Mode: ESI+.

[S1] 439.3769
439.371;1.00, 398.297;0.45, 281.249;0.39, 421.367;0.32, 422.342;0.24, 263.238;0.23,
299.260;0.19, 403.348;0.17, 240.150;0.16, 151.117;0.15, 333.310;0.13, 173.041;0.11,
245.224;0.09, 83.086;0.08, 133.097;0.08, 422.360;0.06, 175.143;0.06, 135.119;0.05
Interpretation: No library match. Formula: undetermined. Mass differences fit H2O to 421.367. Small ions: 133.097 C5H13N2O2+, 83.086 C6H11+. Observed at 242 s.

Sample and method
Species: Homo sapiens
Material: postmortem serum
Method: positive mode
Clinical group: Sudden Infant Death Syndrome
Project: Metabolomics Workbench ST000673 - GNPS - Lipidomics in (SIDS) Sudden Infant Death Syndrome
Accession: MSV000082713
